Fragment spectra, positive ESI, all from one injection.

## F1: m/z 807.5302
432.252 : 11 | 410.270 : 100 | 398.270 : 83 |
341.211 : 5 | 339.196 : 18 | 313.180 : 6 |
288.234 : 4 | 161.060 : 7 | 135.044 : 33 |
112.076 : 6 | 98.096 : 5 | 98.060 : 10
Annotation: Small ions: 112.076 C6H10NO+, 98.060 C5H8NO+. RT 14.4 min.

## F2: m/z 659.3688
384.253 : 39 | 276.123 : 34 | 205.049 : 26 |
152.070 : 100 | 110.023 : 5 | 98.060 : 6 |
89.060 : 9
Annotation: Small ions: 152.070 C8H10NO2+, 110.023 C5H4NO2+, 98.060 C5H8NO+, 89.060 C4H9O2+. Formula candidates: C39H51N2O7+ (score 0.11, explains 100%). RT 14.1 min.

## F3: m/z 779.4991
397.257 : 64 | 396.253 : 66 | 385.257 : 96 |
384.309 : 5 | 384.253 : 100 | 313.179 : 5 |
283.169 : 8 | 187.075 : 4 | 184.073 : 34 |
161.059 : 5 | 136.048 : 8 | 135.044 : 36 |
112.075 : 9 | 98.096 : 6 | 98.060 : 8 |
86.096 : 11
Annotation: Small ions: 98.096 C6H12N+, 86.096 C5H12N+. RT 14.0 min.

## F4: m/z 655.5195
328.263 : 100 C22H34NO+ | 189.164 : 7 C14H21+ | 147.117 : 4 C11H15+ |
133.101 : 6 C10H13+ | 131.085 : 6 C10H11+ | 126.091 : 12 C7H12NO+ |
119.085 : 6 C9H11+ | 107.085 : 6 C8H11+ | 105.070 : 5 C8H9+ |
98.060 : 61 C5H8NO+ | 95.085 : 7 C7H11+ | 91.054 : 7 C7H7+
Annotation: Tentative composition C44H67N2O2+. RT 14.0 min.

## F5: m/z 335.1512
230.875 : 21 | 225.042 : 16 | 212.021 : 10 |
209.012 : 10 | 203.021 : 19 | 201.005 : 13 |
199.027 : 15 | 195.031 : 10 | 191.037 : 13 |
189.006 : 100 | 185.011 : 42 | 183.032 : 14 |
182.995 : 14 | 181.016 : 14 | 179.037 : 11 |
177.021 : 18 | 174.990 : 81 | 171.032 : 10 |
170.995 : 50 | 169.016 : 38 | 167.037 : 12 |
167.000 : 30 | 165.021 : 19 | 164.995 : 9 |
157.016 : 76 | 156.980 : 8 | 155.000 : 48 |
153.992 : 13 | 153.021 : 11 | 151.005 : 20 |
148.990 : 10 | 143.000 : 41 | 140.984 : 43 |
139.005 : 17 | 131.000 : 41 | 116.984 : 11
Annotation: Probably not a sample metabolite as such: nickel adduct ion, NiC16H27N3O+. RT 14.2 min.

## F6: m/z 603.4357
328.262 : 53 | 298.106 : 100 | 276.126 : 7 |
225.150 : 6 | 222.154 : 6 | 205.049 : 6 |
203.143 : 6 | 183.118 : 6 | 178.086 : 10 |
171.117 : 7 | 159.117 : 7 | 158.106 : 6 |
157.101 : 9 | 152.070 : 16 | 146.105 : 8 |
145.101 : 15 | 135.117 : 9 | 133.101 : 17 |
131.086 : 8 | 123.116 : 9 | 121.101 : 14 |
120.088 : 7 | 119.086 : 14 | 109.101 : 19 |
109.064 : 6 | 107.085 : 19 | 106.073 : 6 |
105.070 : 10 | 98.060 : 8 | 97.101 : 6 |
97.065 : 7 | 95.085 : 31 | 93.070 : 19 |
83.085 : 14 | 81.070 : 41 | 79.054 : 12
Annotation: Small ions: 171.117 C13H15+, 159.117 C12H15+, 157.101 C12H13+, 152.070 C8H10NO2+, 145.101 C11H13+, 135.117 C10H15+, 133.101 C10H13+, 131.086 C10H11+, 121.101 C9H13+, 119.086 C9H11+, 109.101 C8H13+, 107.085 C8H11+, 105.070 C8H9+, 98.060 C5H8NO+, 97.101 C7H13+, 97.065 C6H9O+, 95.085 C7H11+, 93.070 C7H9+, 83.085 C6H11+, 81.070 C6H9+, 79.054 C6H7+. RT 14.1 min.

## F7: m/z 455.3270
410.270 : 20 C26H36NO3+ loss of C2H7N | 175.076 : 8 C11H11O2+ | 161.060 : 17 C10H9O2+ |
154.123 : 4 C9H16NO+ | 140.107 : 4 C8H14NO+ | 135.044 : 100 C8H7O2+ |
131.049 : 9 C9H7O+ | 98.060 : 77 C5H8NO+ | 84.081 : 5 C5H10N+ |
72.081 : 88 C4H10N+ | 70.065 : 32 C4H8N+
Annotation: Tentative composition C28H43N2O3+. RT 14.3 min.

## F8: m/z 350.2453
350.245 : 7 C22H33NNaO+ precursor | 332.296 : 30 | 210.111 : 7 |
171.120 : 8 | 164.107 : 19 C10H14NO+ | 152.107 : 12 C9H14NO+ |
150.092 : 4 C9H12NO+ | 149.133 : 5 C11H17+ | 143.089 : 8 |
140.107 : 5 C8H14NO+ | 138.091 : 7 C8H12NO+ | 135.117 : 8 C10H15+ |
135.081 : 6 C9H11O+ | 133.104 : 21 | 126.091 : 5 C7H12NO+ |
124.075 : 4 C7H10NO+ | 121.101 : 12 C9H13+ | 115.094 : 15 |
109.101 : 7 C8H13+ | 107.085 : 10 C8H11+ | 107.049 : 10 C7H7O+ |
105.073 : 5 | 98.060 : 100 C5H8NO+ | 95.085 : 15 C7H11+ |
95.049 : 5 C6H7O+ | 93.070 : 7 C7H9+ | 91.021 : 4 |
89.060 : 7 | 87.062 : 5 | 83.085 : 6 C6H11+ |
81.070 : 17 C6H9+ | 79.054 : 7 C6H7+ | 72.081 : 72 C4H10N+ |
70.065 : 25 C4H8N+ | 69.070 : 10 C5H9+ | 67.054 : 13 C5H7+
Annotation: A weak lead: FA 18:5 amide of pyrrolidine, C22H33NO, [M+Na]+. This ion alone may not settle the call. RT 14.0 min.

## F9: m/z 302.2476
164.107 : 7 C10H14NO+ | 152.107 : 10 C9H14NO+ | 150.091 : 7 C9H12NO+ |
147.081 : 9 C10H11O+ | 138.091 : 7 C8H12NO+ | 137.084 : 9 |
136.112 : 4 C9H14N+ | 133.101 : 10 C10H13+ | 133.065 : 18 C9H9O+ |
126.091 : 7 C7H12NO+ | 124.076 : 16 C7H10NO+ | 121.101 : 9 C9H13+ |
119.085 : 19 C9H11+ | 109.101 : 5 C8H13+ | 107.085 : 13 C8H11+ |
107.049 : 13 C7H7O+ | 105.070 : 18 C8H9+ | 98.060 : 100 C5H8NO+ |
95.085 : 20 C7H11+ | 95.049 : 5 C6H7O+ | 93.070 : 27 C7H9+ |
91.054 : 23 C7H7+ | 81.070 : 27 C6H9+ | 79.054 : 20 C6H7+ |
72.081 : 55 C4H10N+ | 70.065 : 27 C4H8N+ | 69.070 : 7 C5H9+ |
69.033 : 4 C4H5O+ | 67.054 : 33 C5H7+ | 57.070 : 5 C4H9+
Annotation: A weak lead: FA 16:4 amide of pyrrolidine, C20H31NO, [M+H]+. RT 14.1 min.

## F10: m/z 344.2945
344.298 : 14 C23H38NO+ precursor | 269.897 : 4 | 178.123 : 6 C11H16NO+ |
151.100 : 9 | 133.101 : 5 C10H13+ | 133.065 : 7 C9H9O+ |
122.097 : 4 C8H12N+ | 121.101 : 5 C9H13+ | 119.086 : 6 C9H11+ |
112.076 : 100 C6H10NO+ | 110.097 : 6 C7H12N+ | 109.101 : 6 C8H13+ |
107.085 : 6 C8H11+ | 107.050 : 23 C7H7O+ | 95.086 : 15 C7H11+ |
93.070 : 7 C7H9+ | 91.054 : 8 C7H7+ | 89.060 : 7 |
86.097 : 41 C5H12N+ | 84.081 : 33 C5H10N+ | 81.070 : 14 C6H9+ |
79.055 : 6 C6H7+ | 73.029 : 5 | 69.070 : 43 C5H9+ |
67.054 : 14 C5H7+
Annotation: Probably FA 18:4 amide of piperidine, C23H37NO, as [M+H]+. RT 14.1 min.

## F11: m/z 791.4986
398.260 : 55 C29H34O+• | 397.257 : 100 C22H37O6+ | 396.254 : 61 C25H34NO3+ |
136.047 : 10 | 135.044 : 26 C8H7O2+ | 112.075 : 9 C6H10NO+ |
98.096 : 4 C6H12N+ | 86.096 : 8 C5H12N+
Annotation: Tentative composition C50H67N2O6+. This ion alone may not settle the call. RT 14.1 min.

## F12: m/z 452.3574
394.753 : 6 | 323.696 : 6 | 207.123 : 11 C9H19O5+ |
133.086 : 52 C6H13O3+ | 131.070 : 19 C6H11O3+ | 121.086 : 10 C5H13O3+ |
111.002 : 5 | 103.075 : 11 C5H11O2+ | 103.039 : 40 C4H7O3+ |
89.059 : 100 C4H9O2+ | 87.044 : 23 C4H7O2+
Annotation: Likely formula C23H46O7 ([M+NH4]+, ion C23H50NO7+). Likely class: Carboxylic acids and derivatives. RT 14.2 min.

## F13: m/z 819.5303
410.269 : 100 C26H36NO3+ | 175.075 : 5 C11H11O2+ | 161.059 : 10 C10H9O2+ |
135.044 : 55 C8H7O2+ | 98.060 : 26 C5H8NO+
Annotation: Likely formula C26H35NO3 ([2M+H]+, ion C52H71N2O6+). This ion alone may not settle the call. RT 14.3 min.

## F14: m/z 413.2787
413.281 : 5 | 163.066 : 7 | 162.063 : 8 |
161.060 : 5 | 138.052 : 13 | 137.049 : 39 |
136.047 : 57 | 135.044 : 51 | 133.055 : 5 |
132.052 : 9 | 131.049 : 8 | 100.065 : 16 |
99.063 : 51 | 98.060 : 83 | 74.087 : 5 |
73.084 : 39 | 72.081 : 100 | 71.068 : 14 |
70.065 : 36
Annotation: Small ions: 98.060 C5H8NO+, 72.081 C4H10N+, 70.065 C4H8N+. RT 14.3 min.

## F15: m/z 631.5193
328.263 : 26 C22H34NO+ | 304.264 : 100 C20H34NO+ | 145.101 : 4 C11H13+ |
133.101 : 5 C10H13+ | 131.085 : 4 C10H11+ | 119.085 : 5 C9H11+ |
98.060 : 28 C5H8NO+ | 95.085 : 6 C7H11+ | 93.070 : 4 C7H9+
Annotation: A weak lead: FA 16:4 amide of piperidine, C21H33NO, [2M+H]+. This ion alone may not settle the call. RT 14.3 min.

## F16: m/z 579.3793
304.264 : 44 C20H34NO+ | 302.139 : 31 C17H20NO4+ | 278.248 : 21 C18H32NO+ |
276.123 : 100 C15H18NO4+ | 231.065 : 29 C13H11O4+ | 205.050 : 57 C11H9O4+ |
165.055 : 13 C9H9O3+ | 98.060 : 31 C5H8NO+
Annotation: Tentative composition C35H51N2O5+. RT 14.1 min.

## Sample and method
Organism or sample type: Piper
MS platform: Orbitrap ID-X
Study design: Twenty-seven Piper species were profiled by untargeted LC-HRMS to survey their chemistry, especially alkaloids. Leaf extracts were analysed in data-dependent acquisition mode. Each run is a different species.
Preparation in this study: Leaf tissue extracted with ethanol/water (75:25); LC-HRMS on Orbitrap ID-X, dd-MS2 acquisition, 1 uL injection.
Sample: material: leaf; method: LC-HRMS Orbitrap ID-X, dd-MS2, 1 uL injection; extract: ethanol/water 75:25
Title: Piper Plants LC-HRMS Screening
Tags: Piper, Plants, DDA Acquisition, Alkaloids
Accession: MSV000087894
